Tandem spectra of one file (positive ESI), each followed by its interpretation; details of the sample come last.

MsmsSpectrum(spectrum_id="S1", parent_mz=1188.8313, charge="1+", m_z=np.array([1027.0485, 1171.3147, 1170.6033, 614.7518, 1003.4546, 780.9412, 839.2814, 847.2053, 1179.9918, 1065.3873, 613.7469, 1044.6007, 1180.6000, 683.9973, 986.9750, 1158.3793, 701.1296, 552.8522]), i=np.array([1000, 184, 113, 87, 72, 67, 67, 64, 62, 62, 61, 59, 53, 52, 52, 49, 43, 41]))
Best ion formula, uncertain: C61H110N11O12+. Eluted at 3748 s.

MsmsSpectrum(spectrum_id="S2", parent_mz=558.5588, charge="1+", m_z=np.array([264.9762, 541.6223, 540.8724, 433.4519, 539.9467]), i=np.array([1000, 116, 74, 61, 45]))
Reads as inorganic or metal-containing ion. (p = 0.65). Eluted at 3736 s.

MsmsSpectrum(spectrum_id="S3", parent_mz=782.6038, charge="1+", m_z=np.array([392.4376, 764.8193, 393.3152]), i=np.array([1000, 148, 43]), ann=["", "", "C28H41O+"])
Likely the lipid PE 40:2 (C45H86NO8P, [M+H-H2O]+). (p = 0.81). Eluted at 3761 s.

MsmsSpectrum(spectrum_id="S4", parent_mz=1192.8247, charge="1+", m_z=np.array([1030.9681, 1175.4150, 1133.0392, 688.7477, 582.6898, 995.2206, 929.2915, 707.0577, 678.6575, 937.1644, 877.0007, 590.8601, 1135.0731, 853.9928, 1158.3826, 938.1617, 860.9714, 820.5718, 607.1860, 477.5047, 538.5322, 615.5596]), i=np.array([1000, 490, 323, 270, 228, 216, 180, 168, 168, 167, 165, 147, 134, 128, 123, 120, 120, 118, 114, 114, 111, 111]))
Best ion formula, uncertain: C60H110N11O13+. Eluted at 3753 s.

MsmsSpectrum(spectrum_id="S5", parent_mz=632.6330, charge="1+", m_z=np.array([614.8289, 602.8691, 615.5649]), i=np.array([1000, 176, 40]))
Composition C42H82NO2+; not identified further. A better scan would help confirm this. Some main peaks are unassigned, so the spectrum may be mixed. Eluted at 3733 s.

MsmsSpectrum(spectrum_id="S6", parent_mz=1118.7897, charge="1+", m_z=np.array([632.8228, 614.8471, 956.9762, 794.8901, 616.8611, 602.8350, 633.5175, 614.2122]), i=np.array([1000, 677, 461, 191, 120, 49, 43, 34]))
Composition C60H112NO17+; not identified further. A better scan would help confirm this. Some main peaks are unassigned, so the spectrum may be mixed. Eluted at 3729 s.

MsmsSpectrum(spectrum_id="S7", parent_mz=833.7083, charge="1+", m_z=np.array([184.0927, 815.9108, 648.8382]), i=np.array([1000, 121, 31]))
Best ion formula, uncertain: C47H98N2O7P+. A better scan would help confirm this. Eluted at 3752 s.

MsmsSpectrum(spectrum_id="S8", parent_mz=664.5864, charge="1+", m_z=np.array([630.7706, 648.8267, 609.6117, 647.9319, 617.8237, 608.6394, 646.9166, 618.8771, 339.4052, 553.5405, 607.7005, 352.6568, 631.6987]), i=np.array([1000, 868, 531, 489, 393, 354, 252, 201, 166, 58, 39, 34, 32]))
Best ion formula, uncertain: C41H78NO5+. A better scan would help confirm this. Some main peaks are unassigned, so the spectrum may be mixed. Eluted at 3755 s.

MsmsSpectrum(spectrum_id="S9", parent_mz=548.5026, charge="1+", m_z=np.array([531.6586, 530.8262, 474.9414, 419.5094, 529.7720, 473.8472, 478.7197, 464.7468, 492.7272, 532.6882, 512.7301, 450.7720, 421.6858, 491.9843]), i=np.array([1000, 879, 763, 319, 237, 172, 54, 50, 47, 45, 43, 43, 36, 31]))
Reads as inorganic or metal-containing ion. (p = 0.65). Eluted at 3769 s.

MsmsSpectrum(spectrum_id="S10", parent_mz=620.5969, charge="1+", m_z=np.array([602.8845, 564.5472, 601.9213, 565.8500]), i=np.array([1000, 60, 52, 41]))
Reads as inorganic or metal-containing ion. (p = 0.65). Eluted at 3733 s.

MsmsSpectrum(spectrum_id="S11", parent_mz=808.6211, charge="1+", m_z=np.array([419.3516, 95.0856, 292.2997, 390.2762, 109.1012, 121.1012, 93.0699, 135.1167, 107.0856, 146.9818, 184.0732, 123.1169, 97.1011, 119.0855, 105.0697, 91.0543, 391.3196, 133.1011, 131.0852, 345.3152, 149.1325, 147.1165]), i=np.array([1000, 398, 384, 262, 218, 172, 142, 112, 106, 86, 77, 75, 73, 69, 69, 66, 65, 63, 57, 49, 44, 43]), ann=["C27H47O3+", "C7H11+", "C20H38N+", "C20H41NO4P+", "C8H13+", "C9H13+", "C7H9+", "C10H15+", "C8H11+", "", "C5H15NO4P+", "C9H15+", "C7H13+", "C9H11+", "C8H9+", "C7H7+", "C25H43O3+", "C10H13+", "C10H11+", "C24H41O+", "C11H17+", "C11H15+"])
Best ion formula, uncertain: C47H87NO7P+. Class: Glycerophospholipids. (p = 0.83). Eluted at 3745 s.

MsmsSpectrum(spectrum_id="S12", parent_mz=677.4700, m_z=np.array([565.3441, 621.4064, 509.2809, 439.2031]), i=np.array([1000, 516, 96, 62]), ann=["C35H50O4P+", "C39H58O4P+", "C31H42O4P+", "C26H32O4P+"])
Best ion formula, uncertain: C43H66O4P+. (p = 0.52). Eluted at 3735 s.

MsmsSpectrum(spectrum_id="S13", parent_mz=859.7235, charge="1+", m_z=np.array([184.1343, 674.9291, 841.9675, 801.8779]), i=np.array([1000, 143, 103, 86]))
Best ion formula, uncertain: C49H100N2O7P+. A better scan would help confirm this. Eluted at 3745 s.

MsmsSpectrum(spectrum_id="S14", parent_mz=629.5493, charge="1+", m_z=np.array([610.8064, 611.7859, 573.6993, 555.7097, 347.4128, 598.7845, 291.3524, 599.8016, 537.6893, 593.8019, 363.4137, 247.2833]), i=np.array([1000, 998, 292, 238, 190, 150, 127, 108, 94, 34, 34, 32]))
Reads as inorganic or metal-containing ion. (p = 0.65). Eluted at 3757 s.

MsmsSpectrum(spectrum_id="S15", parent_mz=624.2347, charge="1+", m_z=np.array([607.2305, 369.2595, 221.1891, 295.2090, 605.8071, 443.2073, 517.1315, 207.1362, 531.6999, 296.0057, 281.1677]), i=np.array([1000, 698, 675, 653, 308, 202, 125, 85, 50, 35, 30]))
Reads as siloxane background ion. A better scan would help confirm this. (p = 0.93). Eluted at 3738 s.

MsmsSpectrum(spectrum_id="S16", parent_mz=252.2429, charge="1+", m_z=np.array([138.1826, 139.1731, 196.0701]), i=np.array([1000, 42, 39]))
Composition C15H30N3+; not identified further. A better scan would help confirm this. Some main peaks are unassigned, so the spectrum may be mixed. Eluted at 3749 s.

MsmsSpectrum(spectrum_id="S17", parent_mz=682.6342, charge="1+", m_z=np.array([282.2790, 664.6214, 300.2895, 264.2683, 646.6119, 265.2523, 252.2682, 318.3001, 424.3780, 628.6021, 95.0855, 109.1011, 270.2789]), i=np.array([1000, 682, 483, 410, 295, 178, 94, 66, 61, 53, 47, 34, 31]), ann=["C18H36NO+", "C42H82NO4+", "C18H38NO2+", "C18H34N+", "C42H80NO3+", "C18H33O+", "C17H34N+", "C18H40NO3+", "C26H50NO3+", "C42H78NO2+", "C7H11+", "", ""])
A weak lead: Cer 42:1;O4, C42H83NO5, [M+H]+. (p = 0.55). Eluted at 3733 s.

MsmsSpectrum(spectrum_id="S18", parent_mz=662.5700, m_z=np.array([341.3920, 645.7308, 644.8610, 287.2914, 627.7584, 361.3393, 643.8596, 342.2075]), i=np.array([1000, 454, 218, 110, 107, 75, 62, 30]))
Composition C41H76NO5+; not identified further. A better scan would help confirm this. Eluted at 3765 s.

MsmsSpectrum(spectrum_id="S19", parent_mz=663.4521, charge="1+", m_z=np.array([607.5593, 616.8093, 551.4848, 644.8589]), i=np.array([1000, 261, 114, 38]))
Composition C42H64O4P+; not identified further. A better scan would help confirm this. Some main peaks are unassigned, so the spectrum may be mixed. Eluted at 3753 s.

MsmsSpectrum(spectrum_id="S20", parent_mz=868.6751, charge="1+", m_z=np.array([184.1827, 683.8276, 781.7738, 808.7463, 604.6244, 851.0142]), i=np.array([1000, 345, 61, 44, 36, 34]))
Best ion formula, uncertain: C50H95NO8P+. A better scan would help confirm this. (p = 0.68). Eluted at 3762 s.

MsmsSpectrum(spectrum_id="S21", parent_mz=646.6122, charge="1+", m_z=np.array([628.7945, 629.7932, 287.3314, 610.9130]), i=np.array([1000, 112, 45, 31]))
Composition C42H80NO3+; not identified further. A better scan would help confirm this. Some main peaks are unassigned, so the spectrum may be mixed. Eluted at 3760 s.

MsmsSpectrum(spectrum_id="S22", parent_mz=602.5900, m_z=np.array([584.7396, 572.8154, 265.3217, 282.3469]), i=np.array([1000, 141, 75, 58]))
Reads as inorganic or metal-containing ion. (p = 0.65). Eluted at 3732 s.

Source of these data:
Organism: Homo sapiens
Instrument: LTQ Orbitrap Velos
Preparation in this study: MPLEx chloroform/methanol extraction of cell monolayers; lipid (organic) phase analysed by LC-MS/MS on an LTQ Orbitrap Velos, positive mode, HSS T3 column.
Sample: treatment: icMERS-CoV infection; method: lipidomics LC-MS/MS positive mode, HSS T3 column, LTQ Orbitrap Velos; material: primary human airway epithelial cells; time: 48 h
Study: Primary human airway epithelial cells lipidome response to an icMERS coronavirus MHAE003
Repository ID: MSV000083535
